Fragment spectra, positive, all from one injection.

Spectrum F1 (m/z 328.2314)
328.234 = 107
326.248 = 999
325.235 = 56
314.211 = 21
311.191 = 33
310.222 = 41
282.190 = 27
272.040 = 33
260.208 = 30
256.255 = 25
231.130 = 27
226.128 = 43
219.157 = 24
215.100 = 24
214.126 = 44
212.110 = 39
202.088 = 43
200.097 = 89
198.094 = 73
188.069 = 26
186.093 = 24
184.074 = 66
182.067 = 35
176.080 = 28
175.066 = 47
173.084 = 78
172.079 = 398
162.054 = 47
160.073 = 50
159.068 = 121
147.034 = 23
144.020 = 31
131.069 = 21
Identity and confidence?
Best ion formula, uncertain: C21H30NO2+. A better scan would help confirm this. Much of the strong signal is not assigned to this ion. It comes off at 307 s.

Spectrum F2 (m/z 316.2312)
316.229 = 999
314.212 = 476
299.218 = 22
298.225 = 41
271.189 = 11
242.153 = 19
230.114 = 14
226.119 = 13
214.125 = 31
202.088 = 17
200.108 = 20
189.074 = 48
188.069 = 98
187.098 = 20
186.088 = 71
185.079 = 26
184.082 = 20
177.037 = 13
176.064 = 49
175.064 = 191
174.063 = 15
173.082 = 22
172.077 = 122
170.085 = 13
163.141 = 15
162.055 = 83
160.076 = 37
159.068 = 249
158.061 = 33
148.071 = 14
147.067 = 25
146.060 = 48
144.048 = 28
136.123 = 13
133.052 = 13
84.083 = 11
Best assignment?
C20H30NO2+; most likely C20H29NO2 as [M+H]+. No structure assigned. Class: Quinolines and derivatives. (p = 0.96). It comes off at 309 s.
Ranked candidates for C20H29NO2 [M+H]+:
1-hydroxy-2-undecylquinolin-4-one, CCCCCCCCCCCc1cc(=O)c2ccccc2n1O, p=0.46
3-hydroxy-2-undecyl-1H-quinolin-4-one, CCCCCCCCCCCc1[nH]c2ccccc2c(=O)c1O, p=0.06
2-decyl-1-hydroxy-3-methylquinolin-4-one, CCCCCCCCCCc1c(C)c(=O)c2ccccc2n1O, p=0.04
other, p=0.44
Peak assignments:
316.229 C20H30NO2+ (precursor)
242.153 C16H20NO+
214.125 C14H16NO+
200.108 C13H14NO+
188.069 C11H10NO2+
172.077 C11H10NO+
162.055 C9H8NO2+
160.076 C10H10NO+
158.061 C10H8NO+
146.060 C9H8NO+

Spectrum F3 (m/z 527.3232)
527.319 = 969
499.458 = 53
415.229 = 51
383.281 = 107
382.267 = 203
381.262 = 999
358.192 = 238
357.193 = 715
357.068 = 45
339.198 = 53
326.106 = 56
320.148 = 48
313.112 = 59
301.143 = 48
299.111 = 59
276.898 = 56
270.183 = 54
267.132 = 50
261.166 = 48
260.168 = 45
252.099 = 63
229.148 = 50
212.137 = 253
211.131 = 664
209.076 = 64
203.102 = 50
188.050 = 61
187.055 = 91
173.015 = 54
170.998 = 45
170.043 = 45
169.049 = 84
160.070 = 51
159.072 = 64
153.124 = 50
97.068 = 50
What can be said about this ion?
Tentatively Rha-C10-C10, CCCCCCCC(CC(=O)O)OC(=O)CC(CCCCCCC)OC1OC(C)C(O)C(O)C1O or a related isomer (C26H48O9, [M+Na]+). (p = 0.51). It comes off at 315 s.
Ranked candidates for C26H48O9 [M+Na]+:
Rha-C10-C10, CCCCCCCC(CC(=O)O)OC(=O)CC(CCCCCCC)OC1OC(C)C(O)C(O)C1O, p=0.51
other, p=0.49
Peak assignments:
527.319 C26H48NaO9+ (precursor)
357.193 C18H29O7+
339.198 C15H31O8+
299.111 C12H20NaO7+
261.166 C20H21+
209.076 C9H14NaO4+
169.049 C8H9O4+
153.124 C8H18NaO+

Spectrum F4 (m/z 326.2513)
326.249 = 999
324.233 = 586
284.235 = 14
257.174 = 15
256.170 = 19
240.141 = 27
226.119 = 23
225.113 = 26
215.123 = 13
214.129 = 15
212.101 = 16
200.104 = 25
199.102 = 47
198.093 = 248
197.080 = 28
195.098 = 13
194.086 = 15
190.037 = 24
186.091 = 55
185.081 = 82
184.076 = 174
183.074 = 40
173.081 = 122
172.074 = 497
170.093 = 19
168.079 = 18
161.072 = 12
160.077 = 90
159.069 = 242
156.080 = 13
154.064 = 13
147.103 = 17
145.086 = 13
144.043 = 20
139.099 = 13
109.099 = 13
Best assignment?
C22H32NO+; most likely C22H31NO as [M+H]+. No structure assigned. Class: Quinolines and derivatives. (p = 0.98). It comes off at 315 s.
Ranked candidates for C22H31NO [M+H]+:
2-[(E)-tridec-4-enyl]-1H-quinolin-4-one, CCCCCCCCC=CCCCc1cc(=O)c2ccccc2[nH]1, p=0.30
3-[(E)-dodec-1-enyl]-2-methyl-1H-quinolin-4-one, CCCCCCCCCCC=Cc1c(C)[nH]c2ccccc2c1=O, p=0.05
other, p=0.65
Peak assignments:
326.249 C22H32NO+ (precursor)
240.141 C16H18NO+
198.093 C13H12NO+
186.091 C12H12NO+
184.076 C12H10NO+
172.074 C11H10NO+
160.077 C10H10NO+

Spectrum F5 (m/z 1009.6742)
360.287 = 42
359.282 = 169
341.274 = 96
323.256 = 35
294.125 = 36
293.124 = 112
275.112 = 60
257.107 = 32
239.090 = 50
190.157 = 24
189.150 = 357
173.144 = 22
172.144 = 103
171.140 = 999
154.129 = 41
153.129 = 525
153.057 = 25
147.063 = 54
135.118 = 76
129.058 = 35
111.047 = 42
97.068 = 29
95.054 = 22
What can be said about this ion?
Tentatively Rha-C10-C10, CCCCCCCC(CC(=O)O)OC(=O)CC(CCCCCCC)OC1OC(C)C(O)C(O)C1O or a related isomer (C26H48O9, [2M+H]+). Class: Fatty Acyls. This ion alone may not settle the call. (p = 0.65). It comes off at 319 s.
Peak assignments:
359.282 C20H39O5+
293.124 C12H21O8+
275.112 C12H19O7+
239.090 C12H15O5+
189.150 C10H21O3+
171.140 C10H19O2+
153.129 C10H17O+
147.063 C6H11O4+
135.118 C10H15+

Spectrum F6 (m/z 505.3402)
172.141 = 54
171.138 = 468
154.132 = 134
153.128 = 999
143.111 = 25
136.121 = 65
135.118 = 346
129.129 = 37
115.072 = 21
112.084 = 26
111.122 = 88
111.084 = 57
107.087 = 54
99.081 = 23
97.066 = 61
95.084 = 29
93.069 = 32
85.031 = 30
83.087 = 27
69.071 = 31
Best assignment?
Likely Rha-C10-C10, CCCCCCCC(CC(=O)O)OC(=O)CC(CCCCCCC)OC1OC(C)C(O)C(O)C1O or a close isomer (C26H48O9, [M+H]+). Class: Fatty Acyls. (p = 0.78). It comes off at 320 s.
Ranked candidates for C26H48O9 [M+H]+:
Rha-C10-C10, CCCCCCCC(CC(=O)O)OC(=O)CC(CCCCCCC)OC1OC(C)C(O)C(O)C1O, p=0.78
other, p=0.22
Peak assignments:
171.138 C10H19O2+
153.128 C10H17O+
135.118 C10H15+
107.087 C8H11+
97.066 C6H9O+

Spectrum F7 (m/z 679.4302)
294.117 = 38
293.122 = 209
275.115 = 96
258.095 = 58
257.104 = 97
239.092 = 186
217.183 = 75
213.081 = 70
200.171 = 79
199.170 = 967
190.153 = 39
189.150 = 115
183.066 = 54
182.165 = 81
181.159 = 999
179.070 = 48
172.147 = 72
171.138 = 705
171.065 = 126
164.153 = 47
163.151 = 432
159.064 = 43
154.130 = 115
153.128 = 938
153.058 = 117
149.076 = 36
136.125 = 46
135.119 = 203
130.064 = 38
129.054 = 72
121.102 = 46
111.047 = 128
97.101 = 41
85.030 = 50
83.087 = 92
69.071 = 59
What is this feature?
Tentatively CCCCCCCCCC(CC(=O)OC(CCCCCCC)CC(=O)O)OC1OC(C)C(O)C(O)C1OC1OC(C)C(O)C(O)C1O or a related isomer (C34H62O13, [M+H]+). Class: Fatty Acyls. (p = 0.52). It comes off at 324 s.
Ranked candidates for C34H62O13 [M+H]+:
CCCCCCCCCC(CC(=O)OC(CCCCCCC)CC(=O)O)OC1OC(C)C(O)C(O)C1OC1OC(C)C(O)C(O)C1O, p=0.18
CCCCCCCCCC(CC(=O)O)OC(=O)CC(CCCCCCC)OC1OC(C)C(O)C(O)C1OC1OC(C)C(O)C(O)C1O, p=0.14
other, p=0.68
Peak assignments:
293.122 C12H21O8+
275.115 C12H19O7+
257.104 C12H17O6+
239.092 C12H15O5+
199.170 C12H23O2+
189.150 C10H21O3+
183.066 C9H11O4+
181.159 C12H21O+
179.070 C10H11O3+
171.138 C10H19O2+
171.065 C8H11O4+
159.064 C7H11O4+
153.128 C10H17O+
129.054 C6H9O3+
121.102 C9H13+
97.101 C7H13+
85.030 C4H5O2+
83.087 C6H11+
69.071 C5H9+

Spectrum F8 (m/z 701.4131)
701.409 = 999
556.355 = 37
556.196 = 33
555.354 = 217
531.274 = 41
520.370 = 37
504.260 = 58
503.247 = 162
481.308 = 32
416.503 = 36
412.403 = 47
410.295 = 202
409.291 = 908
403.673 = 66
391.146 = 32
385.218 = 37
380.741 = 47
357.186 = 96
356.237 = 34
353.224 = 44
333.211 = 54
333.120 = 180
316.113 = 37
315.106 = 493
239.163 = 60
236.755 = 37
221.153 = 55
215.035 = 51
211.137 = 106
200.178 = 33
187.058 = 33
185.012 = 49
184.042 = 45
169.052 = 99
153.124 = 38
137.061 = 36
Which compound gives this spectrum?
Tentatively CCCCCCCCCC(CC(=O)O)OC(=O)CC(CCCCCCC)OC1OC(C)C(O)C(O)C1OC1OC(C)C(O)C(O)C1O or a related isomer (C34H62O13, [M+Na]+). Class: Fatty Acyls. (p = 0.52). It comes off at 325 s.
Ranked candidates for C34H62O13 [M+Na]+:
CCCCCCCCCC(CC(=O)O)OC(=O)CC(CCCCCCC)OC1OC(C)C(O)C(O)C1OC1OC(C)C(O)C(O)C1O, p=0.38
other, p=0.62
Peak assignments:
701.409 C34H62NaO13+ (precursor)
333.120 C14H21O9+
215.035 C12H7O4+
153.124 C8H18NaO+

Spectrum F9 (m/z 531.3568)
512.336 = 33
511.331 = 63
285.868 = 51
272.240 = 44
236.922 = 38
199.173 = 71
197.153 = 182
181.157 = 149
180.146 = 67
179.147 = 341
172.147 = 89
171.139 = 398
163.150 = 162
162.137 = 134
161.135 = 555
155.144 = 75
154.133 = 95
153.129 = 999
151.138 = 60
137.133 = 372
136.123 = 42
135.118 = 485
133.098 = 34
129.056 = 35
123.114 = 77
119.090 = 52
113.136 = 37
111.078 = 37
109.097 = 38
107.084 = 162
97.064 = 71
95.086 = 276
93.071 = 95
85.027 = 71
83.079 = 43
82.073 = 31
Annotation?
C28H51O9+; most likely C28H50O9 as [M+H]+. No structure assigned. Class: Fatty Acyls. (p = 0.91). It comes off at 336 s.
Ranked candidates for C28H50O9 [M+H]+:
CCCCCCC=CCC(CC(=O)OC(CCCCCCC)CC(=O)O)OC1OC(C)C(O)C(O)C1O, p=0.30
CCCCCCC=CCC(CC(=O)O)OC(=O)CC(CCCCCCC)OC1OC(C)C(O)C(O)C1O (in silico), p=0.05
other, p=0.65
Peak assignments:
197.153 C12H21O2+
181.157 C12H21O+
171.139 C10H19O2+
155.144 C10H19O+
153.129 C10H17O+
137.133 C10H17+
135.118 C10H15+
107.084 C8H11+
97.064 C6H9O+
95.086 C7H11+
93.071 C7H9+
85.027 C4H5O2+

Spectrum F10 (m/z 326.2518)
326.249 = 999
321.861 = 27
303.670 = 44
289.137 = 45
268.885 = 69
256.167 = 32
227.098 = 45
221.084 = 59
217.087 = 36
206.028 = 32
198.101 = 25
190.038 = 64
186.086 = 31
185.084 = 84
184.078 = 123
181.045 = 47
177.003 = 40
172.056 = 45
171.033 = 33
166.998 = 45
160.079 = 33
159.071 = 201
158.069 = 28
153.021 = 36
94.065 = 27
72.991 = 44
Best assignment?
Best ion formula, uncertain: C22H32NO+. A better scan would help confirm this. It comes off at 336 s.

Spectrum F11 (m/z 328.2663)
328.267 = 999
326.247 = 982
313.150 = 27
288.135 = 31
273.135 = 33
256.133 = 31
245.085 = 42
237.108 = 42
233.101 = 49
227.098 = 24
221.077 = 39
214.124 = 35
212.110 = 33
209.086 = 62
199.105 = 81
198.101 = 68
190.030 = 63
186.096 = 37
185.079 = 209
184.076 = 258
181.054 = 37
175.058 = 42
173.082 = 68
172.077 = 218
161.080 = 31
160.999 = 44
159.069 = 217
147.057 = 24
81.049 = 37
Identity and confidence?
Best ion formula, uncertain: C22H34NO+. A better scan would help confirm this. It comes off at 341 s.

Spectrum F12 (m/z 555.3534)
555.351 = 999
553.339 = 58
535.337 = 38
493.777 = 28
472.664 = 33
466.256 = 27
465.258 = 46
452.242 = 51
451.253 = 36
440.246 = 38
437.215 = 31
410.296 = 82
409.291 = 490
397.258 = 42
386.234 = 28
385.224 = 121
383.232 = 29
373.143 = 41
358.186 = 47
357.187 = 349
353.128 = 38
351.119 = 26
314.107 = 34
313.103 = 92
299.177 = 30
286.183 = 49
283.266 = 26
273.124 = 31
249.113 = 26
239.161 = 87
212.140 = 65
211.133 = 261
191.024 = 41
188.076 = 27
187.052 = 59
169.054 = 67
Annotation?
Best ion formula, uncertain: C28H52NaO9+. A better scan would help confirm this. (p = 0.72). It comes off at 344 s.
Ranked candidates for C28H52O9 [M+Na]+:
CCCCCCCCCC(CC(=O)O)OC(=O)CC(CCCCCCC)OC1OC(C)C(O)C(O)C1O, p=0.26
CCCCCCCCCC(CC(=O)OC(CCCCCCC)CC(=O)O)OC1OC(C)C(O)C(O)C1O, p=0.09
other, p=0.65
Peak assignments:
555.351 C28H52NaO9+ (precursor)
409.291 C22H42NaO5+
383.232 C17H35O9+
373.143 C15H26NaO9+
283.266 C18H35O2+
211.133 C12H19O3+

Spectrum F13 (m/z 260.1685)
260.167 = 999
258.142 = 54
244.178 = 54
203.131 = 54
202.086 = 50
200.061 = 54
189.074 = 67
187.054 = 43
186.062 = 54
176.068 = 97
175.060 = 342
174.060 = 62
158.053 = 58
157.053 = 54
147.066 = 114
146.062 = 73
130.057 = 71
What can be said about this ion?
Probably not a sample metabolite as such: calcium adduct ion, CaC15H26N+. A better scan would help confirm this. (p = 0.67). It comes off at 344 s.

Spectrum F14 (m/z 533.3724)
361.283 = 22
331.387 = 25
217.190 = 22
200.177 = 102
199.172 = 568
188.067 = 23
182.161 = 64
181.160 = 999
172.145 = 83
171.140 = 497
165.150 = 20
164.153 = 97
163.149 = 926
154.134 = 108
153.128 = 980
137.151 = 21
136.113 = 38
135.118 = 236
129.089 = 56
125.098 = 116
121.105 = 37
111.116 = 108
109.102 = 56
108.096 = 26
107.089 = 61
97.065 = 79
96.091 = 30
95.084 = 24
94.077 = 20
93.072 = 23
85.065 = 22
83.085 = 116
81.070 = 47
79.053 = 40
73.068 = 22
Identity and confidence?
Tentatively CCCCCCCCCC(CC(=O)OC(CCCCCCC)CC(=O)O)OC1OC(C)C(O)C(O)C1O or a related isomer (C28H52O9, [M+H]+). Class: Fatty Acyls. (p = 0.52). It comes off at 349 s.
Ranked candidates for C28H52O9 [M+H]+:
CCCCCCCCCC(CC(=O)OC(CCCCCCC)CC(=O)O)OC1OC(C)C(O)C(O)C1O, p=0.26
CCCCCCCCCC(CC(=O)O)OC(=O)CC(CCCCCCC)OC1OC(C)C(O)C(O)C1O, p=0.18
other, p=0.56
Peak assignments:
181.160 C12H21O+
171.140 C10H19O2+
163.149 C12H19+
153.128 C10H17O+
135.118 C10H15+
129.089 C7H13O2+
111.116 C8H15+
109.102 C8H13+
97.065 C6H9O+
83.085 C6H11+
81.070 C6H9+
79.053 C6H7+

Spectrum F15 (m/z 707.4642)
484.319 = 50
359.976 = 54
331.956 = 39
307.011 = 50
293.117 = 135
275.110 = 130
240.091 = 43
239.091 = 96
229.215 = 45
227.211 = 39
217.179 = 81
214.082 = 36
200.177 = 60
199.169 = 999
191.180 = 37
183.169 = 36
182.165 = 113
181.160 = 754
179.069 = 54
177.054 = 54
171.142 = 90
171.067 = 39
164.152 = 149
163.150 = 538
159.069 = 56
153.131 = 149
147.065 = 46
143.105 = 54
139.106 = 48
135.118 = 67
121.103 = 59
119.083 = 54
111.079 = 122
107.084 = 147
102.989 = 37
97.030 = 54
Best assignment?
Best ion formula, uncertain: C36H67O13+. A better scan would help confirm this. (p = 0.72). It comes off at 355 s.
Ranked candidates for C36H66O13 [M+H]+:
CCCCCCCCCC(CC(=O)O)OC(=O)CC(CCCCCCCCC)OC1OC(C)C(O)C(O)C1OC1OC(C)C(O)C(O)C1O, p=0.13
other, p=0.87
Peak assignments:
293.117 C19H17O3+
239.091 C12H15O5+
229.215 C14H29O2+
217.179 C12H25O3+
199.169 C12H23O2+
181.160 C12H21O+
179.069 C10H11O3+
177.054 C10H9O3+
163.150 C12H19+
147.065 C6H11O4+
143.105 C8H15O2+
135.118 C10H15+
111.079 C7H11O+
107.084 C8H11+
97.030 C5H5O2+

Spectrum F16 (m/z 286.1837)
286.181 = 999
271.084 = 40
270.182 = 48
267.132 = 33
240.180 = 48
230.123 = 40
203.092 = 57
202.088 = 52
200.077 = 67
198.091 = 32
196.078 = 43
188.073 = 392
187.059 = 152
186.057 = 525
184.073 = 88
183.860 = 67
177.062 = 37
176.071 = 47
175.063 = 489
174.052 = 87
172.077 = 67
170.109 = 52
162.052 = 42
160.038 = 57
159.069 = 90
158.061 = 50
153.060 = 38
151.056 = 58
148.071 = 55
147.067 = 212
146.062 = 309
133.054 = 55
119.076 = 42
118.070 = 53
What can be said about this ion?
Best ion formula, uncertain: C18H24NO2+. A better scan would help confirm this. (p = 0.79). It comes off at 367 s.
Peak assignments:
286.181 C18H24NO2+ (precursor)
202.088 C12H12NO2+
198.091 C13H12NO+
186.057 C11H8NO2+
184.073 C12H10NO+
176.071 C10H10NO2+
172.077 C11H10NO+
160.038 C9H6NO2+
158.061 C10H8NO+

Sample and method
Organism or sample type: Pseudomonas aeruginosa
Instrument: microTOF LC
Preparation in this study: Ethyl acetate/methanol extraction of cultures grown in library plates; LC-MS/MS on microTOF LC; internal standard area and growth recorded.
Strain: PA14
Extract: ethyl acetate/methanol
Genotype: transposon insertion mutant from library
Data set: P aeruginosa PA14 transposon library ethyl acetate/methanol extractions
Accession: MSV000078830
